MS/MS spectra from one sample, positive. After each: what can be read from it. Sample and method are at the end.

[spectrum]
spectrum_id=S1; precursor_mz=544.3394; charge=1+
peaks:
	'59.0498','57' (C3H7O+)
	'86.0967','290' (C5H12N+)
	'104.1071','999' (C5H14NO+)
	'124.9999','48'
	'146.9822','57' (C2H5NaO4P+)
	'184.0736','939'
	'190.9199','36'
	'306.9551','44'
	'485.2636','66' (C23H43NaO7P+ (C3H9N lost))
ID: Best ion formula, uncertain: C26H52NNaO7P+. Likely class: Glycerophospholipids. This ion alone may not settle the call. It comes off at 8.0 min.

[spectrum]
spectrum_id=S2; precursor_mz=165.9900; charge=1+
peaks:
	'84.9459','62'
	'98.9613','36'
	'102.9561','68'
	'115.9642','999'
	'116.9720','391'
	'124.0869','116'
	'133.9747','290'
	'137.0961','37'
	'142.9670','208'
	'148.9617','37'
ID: Likely inorganic or metal-containing ion. It comes off at 8.4 min.

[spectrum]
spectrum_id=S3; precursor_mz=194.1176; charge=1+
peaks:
	'58.0656','228' (C3H8N+)
	'107.0491','32' (C7H7O+ (C4H9NO lost))
	'135.0442','705' (C8H7O2+ (C3H9N lost))
	'194.1178','999' (precursor)
ID: Tentatively (4-carboxyphenyl)methyl-trimethylazanium, C[N+](C)(C)Cc1ccc(C(=O)O)cc1 (C11H16NO2, [M]+). It comes off at 8.1 min.
Candidates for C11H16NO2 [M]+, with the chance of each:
  (4-carboxyphenyl)methyl-trimethylazanium, C[N+](C)(C)Cc1ccc(C(=O)O)cc1, p=0.58
  (3-carboxyphenyl)methyl-trimethylazanium, C[N+](C)(C)Cc1cccc(C(=O)O)c1, p=0.06
  other, p=0.36

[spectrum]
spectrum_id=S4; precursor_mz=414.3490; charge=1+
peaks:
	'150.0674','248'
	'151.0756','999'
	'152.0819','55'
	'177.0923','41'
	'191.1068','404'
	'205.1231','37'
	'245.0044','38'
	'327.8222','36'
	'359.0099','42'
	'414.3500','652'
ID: Candidate ion formulas, none certain: C24H49NO2P+, score 0.14. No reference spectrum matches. It comes off at 8.3 min.

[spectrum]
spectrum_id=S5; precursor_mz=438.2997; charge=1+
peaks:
	'57.0703','58' (C4H9+)
	'69.0704','108' (C5H9+)
	'83.0857','68' (C6H11+)
	'95.0859','70' (C7H11+)
	'97.1012','117' (C7H13+)
	'112.9998','999' (CH6O4P+)
	'169.0277','82'
	'266.2838','388' (C18H36N+)
	'284.2952','112' (C18H38NO+)
	'430.3426','56'
ID: Best ion formula, uncertain: C21H45NO6P+. This scan alone may not settle the call. It comes off at 8.0 min.

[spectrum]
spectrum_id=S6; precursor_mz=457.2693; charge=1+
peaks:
	'134.9819','92' (CH5NaO4P+)
	'181.9979','48'
	'191.0080','298' (C4H9NaO5P+)
	'271.0052','48'
	'273.9580','50'
	'285.1588','58' (C13H27NaO3P+)
	'363.2885','82' (C21H40NaO3+ (CH3O3P lost))
	'457.2702','999' (precursor)
ID: C22H43NaO6P+; most likely C22H43O6P as [M+Na]+. No structure assigned. This scan alone may not settle the call. It comes off at 7.7 min.

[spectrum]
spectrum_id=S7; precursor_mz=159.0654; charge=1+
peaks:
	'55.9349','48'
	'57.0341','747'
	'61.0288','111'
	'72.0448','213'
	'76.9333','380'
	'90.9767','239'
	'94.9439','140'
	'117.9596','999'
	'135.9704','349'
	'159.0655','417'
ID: Best ion formula, uncertain: C7H11O4+. It comes off at 7.8 min.

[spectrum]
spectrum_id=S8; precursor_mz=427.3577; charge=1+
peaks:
	'69.0703','238' (C5H9+)
	'81.0701','53' (C6H9+)
	'83.0857','109' (C6H11+)
	'149.0963','41' (C10H13O+)
	'163.1118','50' (C11H15O+)
	'165.0914','999' (C10H13O2+)
	'177.0914','45' (C11H13O2+)
	'203.1070','45' (C13H15O2+)
	'205.1226','101' (C13H17O2+)
	'427.3598','47' (precursor)
ID: C29H47O2+; most likely C29H46O2 as [M+H]+. No structure assigned. Likely class: Prenol lipids. It comes off at 7.9 min.
Candidates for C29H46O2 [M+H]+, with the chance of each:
  CC(C)=CCCC(C)=CCCC(C)CCCC1(C)CCc2c(C)c(O)c(C)c(C)c2O1, p=0.49
  other, p=0.51

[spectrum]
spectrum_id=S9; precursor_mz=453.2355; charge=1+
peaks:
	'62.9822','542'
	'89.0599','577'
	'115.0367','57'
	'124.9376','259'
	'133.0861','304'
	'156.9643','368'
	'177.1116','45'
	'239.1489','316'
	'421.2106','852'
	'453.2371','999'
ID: Precursor loses CH4O to 421.2106. By mass alone: 133.0861 C6H13O3+, 89.0599 C4H9O2+. Possible markers: 133.0861 (polyethylene glycol unit), 89.0599 (polyethylene glycol unit). Formula: undetermined. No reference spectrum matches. It comes off at 7.7 min.

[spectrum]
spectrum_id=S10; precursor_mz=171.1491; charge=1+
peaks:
	'55.0547','75' (C4H7+)
	'72.0448','706' (C3H6NO+ (C6H13N lost))
	'83.0858','198' (C6H11+ (C3H8N2O lost))
	'89.0711','999' (C3H9N2O+ (C6H10 lost))
	'92.0496','73' (C6H6N+ (C3H13NO lost))
	'93.0575','64'
	'171.1495','920' (precursor)
ID: C9H19N2O+; most likely C9H18N2O as [M+H]+. No structure assigned. It comes off at 8.4 min.
Candidates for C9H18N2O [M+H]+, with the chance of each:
  3-Cyclohexyl-1,1-dimethylurea, CN(C)C(=O)NC1CCCCC1, p=0.28
  other, p=0.72

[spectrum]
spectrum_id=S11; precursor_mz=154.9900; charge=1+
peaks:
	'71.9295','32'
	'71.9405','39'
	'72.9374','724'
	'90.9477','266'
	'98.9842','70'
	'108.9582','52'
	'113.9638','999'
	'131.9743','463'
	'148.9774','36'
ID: Likely inorganic or metal-containing ion. It comes off at 7.5 min.

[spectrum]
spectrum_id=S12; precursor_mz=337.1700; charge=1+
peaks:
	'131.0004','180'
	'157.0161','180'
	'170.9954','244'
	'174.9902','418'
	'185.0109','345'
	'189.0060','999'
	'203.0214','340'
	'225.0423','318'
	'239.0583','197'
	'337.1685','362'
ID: Probably not a sample metabolite as such: nickel adduct ion, NiC15H35O2S+. It comes off at 7.8 min.

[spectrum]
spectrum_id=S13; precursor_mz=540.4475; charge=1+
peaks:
	'89.0599','999'
	'133.0861','682'
	'177.1125','152'
	'327.2016','253' (C14H31O8+)
ID: Tentatively CCCCCCCCCCCCCCOCCOCCOCCOCCOCCOCCOCCO or a related isomer (C28H58O8, [M+NH4]+). Likely class: Organooxygen compounds. It comes off at 7.6 min.
Candidates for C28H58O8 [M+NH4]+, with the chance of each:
  CCCCCCCCCCCCCCOCCOCCOCCOCCOCCOCCOCCO, p=0.61
  other, p=0.39

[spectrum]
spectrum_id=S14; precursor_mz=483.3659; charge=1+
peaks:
	'89.0599','209'
	'115.0366','350' (C3H8NaO3+)
	'133.0862','123'
	'139.9851','33'
	'184.9378','31'
	'283.1765','38'
	'441.3193','31' (C23H46NaO6+ (C3H6 lost))
	'483.3663','999' (precursor)
ID: C26H52NaO6+; most likely C26H52O6 as [M+Na]+. No structure assigned. It comes off at 7.5 min.

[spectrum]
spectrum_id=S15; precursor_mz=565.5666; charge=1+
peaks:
	'59.0496','214' (C3H7O+)
	'70.1037','34'
	'83.1043','35'
	'281.2940','252'
	'282.2787','999' (C18H36NO+)
	'299.3061','163' (C18H39N2O+)
	'309.3278','278' (C20H41N2+)
	'310.3100','929' (C20H40NO+)
	'327.3367','200' (C20H43N2O+)
	'565.5718','44' (precursor)
ID: [M+H]+ of C36H72N2O2; probably N-[2-(hexadecanoylamino)ethyl]octadecanamide, CCCCCCCCCCCCCCCCCC(=O)NCCNC(=O)CCCCCCCCCCCCCCC or a near isomer. Likely class: Fatty Acyls. It comes off at 8.5 min.
Candidates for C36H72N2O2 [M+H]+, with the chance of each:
  N-[2-(hexadecanoylamino)ethyl]octadecanamide, CCCCCCCCCCCCCCCCCC(=O)NCCNC(=O)CCCCCCCCCCCCCCC, p=0.73
  other, p=0.27

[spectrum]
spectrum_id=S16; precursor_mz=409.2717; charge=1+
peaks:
	'57.0339','47' (C3H5O+)
	'57.0704','94' (C4H9+)
	'69.0702','101' (C5H9+)
	'71.0855','66' (C5H11+)
	'83.0858','131' (C6H11+)
	'95.0856','42' (C7H11+)
	'97.1011','122' (C7H13+)
	'112.9999','715' (CH6O4P+)
	'123.0441','140' (C7H7O2+)
	'169.0261','999' (C4H10O5P+)
ID: C20H42O6P+; most likely C20H41O6P as [M+H]+. No structure assigned. It comes off at 7.4 min.
Candidates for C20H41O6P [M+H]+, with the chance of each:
  CCCCCCCCCCCCCCCC1OCC(COP(=O)(O)OC)O1 (in silico), p=0.19
  other, p=0.81

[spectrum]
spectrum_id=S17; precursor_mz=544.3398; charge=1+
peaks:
	'60.0812','50' (C3H10N+)
	'86.0966','239' (C5H12N+)
	'104.1070','719' (C5H14NO+)
	'124.9997','86' (C2H6O4P+)
	'184.0735','999' (C5H15NO4P+)
ID: A weak lead: LPC 20:4, C28H50NO7P, [M+H]+. It comes off at 7.4 min.

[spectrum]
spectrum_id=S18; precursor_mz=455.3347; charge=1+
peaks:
	'52.9466','25'
	'62.0347','27'
	'115.0368','424' (C3H8NaO3+)
	'243.8947','33'
	'455.3344','999' (precursor)
ID: Best ion formula, uncertain: C24H48NaO6+. It comes off at 7.4 min.

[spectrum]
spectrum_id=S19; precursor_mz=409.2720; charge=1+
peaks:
	'57.0340','73' (C3H5O+)
	'69.0705','77' (C5H9+)
	'71.0858','59' (C5H11+)
	'83.0856','80' (C6H11+)
	'97.1012','191' (C7H13+)
	'112.9999','897' (CH6O4P+)
	'151.0758','51' (C9H11O2+)
	'169.0263','999' (C4H10O5P+)
	'176.8724','51'
	'313.1311','57'
ID: C20H42O6P+; most likely C20H41O6P as [M+H]+. No structure assigned. It comes off at 7.9 min.
Candidates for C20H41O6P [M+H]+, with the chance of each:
  CCCCCCCCCCCCCCCC1OCC(COP(=O)(O)OC)O1 (in silico), p=0.19
  other, p=0.81

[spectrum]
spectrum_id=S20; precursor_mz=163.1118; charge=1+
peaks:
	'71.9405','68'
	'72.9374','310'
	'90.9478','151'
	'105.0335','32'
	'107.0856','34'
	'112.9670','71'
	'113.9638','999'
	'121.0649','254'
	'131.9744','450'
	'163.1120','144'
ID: Likely inorganic or metal-containing ion. It comes off at 7.5 min.

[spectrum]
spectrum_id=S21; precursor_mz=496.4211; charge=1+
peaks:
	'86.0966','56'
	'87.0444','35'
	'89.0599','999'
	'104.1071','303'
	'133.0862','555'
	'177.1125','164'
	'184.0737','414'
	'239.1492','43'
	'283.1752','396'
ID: By mass alone: 133.0862 C6H13O3+, 104.1071 C5H14NO+, 89.0599 C4H9O2+, 86.0966 C5H12N+. Possible markers: 133.0862 (polyethylene glycol unit), 104.1071 (choline), 89.0599 (polyethylene glycol unit). Formula: undetermined. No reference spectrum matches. It comes off at 7.6 min.

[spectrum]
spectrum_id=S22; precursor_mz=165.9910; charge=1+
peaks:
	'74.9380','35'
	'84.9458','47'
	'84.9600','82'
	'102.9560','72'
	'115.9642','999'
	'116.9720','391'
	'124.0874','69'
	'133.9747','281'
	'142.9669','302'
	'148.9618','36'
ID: Likely inorganic or metal-containing ion. It comes off at 7.4 min.

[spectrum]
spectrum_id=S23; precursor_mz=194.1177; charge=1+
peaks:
	'58.0657','185' (C3H8N+)
	'107.0491','40' (C7H7O+ (C4H9NO lost))
	'135.0442','718' (C8H7O2+ (C3H9N lost))
	'194.1178','999' (precursor)
ID: Tentatively (4-carboxyphenyl)methyl-trimethylazanium, C[N+](C)(C)Cc1ccc(C(=O)O)cc1 (C11H16NO2, [M]+). It comes off at 7.6 min.
Candidates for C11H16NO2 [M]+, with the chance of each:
  (4-carboxyphenyl)methyl-trimethylazanium, C[N+](C)(C)Cc1ccc(C(=O)O)cc1, p=0.58
  (3-carboxyphenyl)methyl-trimethylazanium, C[N+](C)(C)Cc1cccc(C(=O)O)c1, p=0.06
  other, p=0.36

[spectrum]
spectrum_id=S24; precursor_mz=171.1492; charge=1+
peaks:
	'55.0547','69' (C4H7+)
	'72.0447','766' (C3H6NO+ (C6H13N lost))
	'83.0857','249' (C6H11+ (C3H8N2O lost))
	'89.0710','999' (C3H9N2O+ (C6H10 lost))
	'92.0495','51' (C6H6N+ (C3H13NO lost))
	'93.0572','52'
	'148.9772','77'
	'171.1493','943' (precursor)
ID: Tentatively 3-Cyclohexyl-1,1-dimethylurea, CN(C)C(=O)NC1CCCCC1 (C9H18N2O, [M+H]+). It comes off at 7.4 min.
Candidates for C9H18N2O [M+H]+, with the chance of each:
  3-Cyclohexyl-1,1-dimethylurea, CN(C)C(=O)NC1CCCCC1, p=0.59
  other, p=0.41

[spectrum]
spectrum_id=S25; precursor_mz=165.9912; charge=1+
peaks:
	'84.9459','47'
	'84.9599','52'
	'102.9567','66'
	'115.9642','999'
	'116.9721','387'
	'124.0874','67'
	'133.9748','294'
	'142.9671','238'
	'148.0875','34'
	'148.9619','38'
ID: Likely inorganic or metal-containing ion. It comes off at 7.9 min.

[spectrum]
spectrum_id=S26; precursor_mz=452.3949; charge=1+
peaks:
	'89.0599','999'
	'133.0862','662'
	'177.1126','84'
	'239.1497','545' (C10H23O6+)
ID: [M+NH4]+ of C24H50O6; probably CCCCCCCCCCCCCCOCCOCCOCCOCCOCCO or a near isomer. Likely class: Organooxygen compounds. It comes off at 7.6 min.
Candidates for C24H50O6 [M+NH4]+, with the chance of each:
  CCCCCCCCCCCCCCOCCOCCOCCOCCOCCO, p=0.75
  other, p=0.25

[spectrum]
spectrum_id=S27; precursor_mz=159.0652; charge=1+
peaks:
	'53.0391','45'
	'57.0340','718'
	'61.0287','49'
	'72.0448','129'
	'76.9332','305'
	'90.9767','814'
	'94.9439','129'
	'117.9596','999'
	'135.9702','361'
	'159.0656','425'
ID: Best ion formula, uncertain: C7H11O4+. It comes off at 8.3 min.

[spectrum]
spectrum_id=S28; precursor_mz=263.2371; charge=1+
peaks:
	'67.0546','345' (C5H7+)
	'81.0702','528' (C6H9+)
	'95.0857','607' (C7H11+)
	'109.1014','396' (C8H13+)
	'121.1012','205' (C9H13+)
	'123.1170','289' (C9H15+)
	'133.1012','174' (C10H13+)
	'147.1170','185' (C11H15+)
	'245.2265','670' (C18H29+ (H2O lost))
	'263.2372','999' (precursor)
ID: Composition C18H31O+; not identified further. Likely class: Fatty Acyls. It comes off at 7.7 min.

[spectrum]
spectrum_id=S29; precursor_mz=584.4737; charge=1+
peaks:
	'59.0496','77' (C3H7O+)
	'89.0599','999' (C4H9O2+)
	'133.0860','622' (C6H13O3+)
	'177.1124','135' (C8H17O4+)
	'371.2296','131'
ID: Tentatively CCCCCCCCCCCCCCOCCOCCOCCOCCOCCOCCOCCOCCO or a related isomer (C30H62O9, [M+NH4]+). Likely class: Organooxygen compounds. It comes off at 7.6 min.
Candidates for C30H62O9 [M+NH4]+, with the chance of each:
  CCCCCCCCCCCCCCOCCOCCOCCOCCOCCOCCOCCOCCO, p=0.60
  other, p=0.40

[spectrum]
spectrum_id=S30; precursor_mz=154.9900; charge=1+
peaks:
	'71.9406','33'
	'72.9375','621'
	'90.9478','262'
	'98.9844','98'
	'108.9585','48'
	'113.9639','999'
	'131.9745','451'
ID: Likely inorganic or metal-containing ion. It comes off at 8.0 min.

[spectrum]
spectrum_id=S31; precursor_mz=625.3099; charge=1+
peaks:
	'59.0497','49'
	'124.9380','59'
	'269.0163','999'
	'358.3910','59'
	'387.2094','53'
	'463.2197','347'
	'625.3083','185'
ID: Candidate ion formulas, none certain: C32H46N2NaO9+, score 0.20. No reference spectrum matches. It comes off at 7.7 min.

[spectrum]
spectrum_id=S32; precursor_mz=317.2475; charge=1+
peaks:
	'80.0717','225'
	'187.1127','261' (C13H15O+)
	'317.2487','999' (precursor)
ID: C21H33O2+; most likely C21H32O2 as [M+H]+. No structure assigned. Likely class: Fatty Acyls. This scan alone may not settle the call. It comes off at 7.3 min.

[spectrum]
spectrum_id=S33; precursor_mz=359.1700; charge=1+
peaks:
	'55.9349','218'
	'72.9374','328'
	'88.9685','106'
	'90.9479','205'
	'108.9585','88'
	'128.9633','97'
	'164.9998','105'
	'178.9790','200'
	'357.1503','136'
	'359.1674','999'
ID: Probably not a sample metabolite as such: iron adduct ion, FeC17H35O2S+. It comes off at 7.7 min.

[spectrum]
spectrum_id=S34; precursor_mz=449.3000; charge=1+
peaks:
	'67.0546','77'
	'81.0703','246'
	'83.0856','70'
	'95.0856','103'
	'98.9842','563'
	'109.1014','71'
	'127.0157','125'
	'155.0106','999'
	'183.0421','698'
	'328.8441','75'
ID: By mass alone: 109.1014 C8H13+, 95.0856 C7H11+, 83.0856 C6H11+, 81.0703 C6H9+, 67.0546 C5H7+. Formula: undetermined. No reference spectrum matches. It comes off at 8.0 min.

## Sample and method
Sample origin: Mus musculus
Acquired on: Q Exactive
Preparation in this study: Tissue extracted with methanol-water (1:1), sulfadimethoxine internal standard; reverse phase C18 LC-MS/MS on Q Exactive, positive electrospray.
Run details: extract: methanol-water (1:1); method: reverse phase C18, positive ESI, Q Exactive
Project: ABX 3D Mouse Plates 1-16
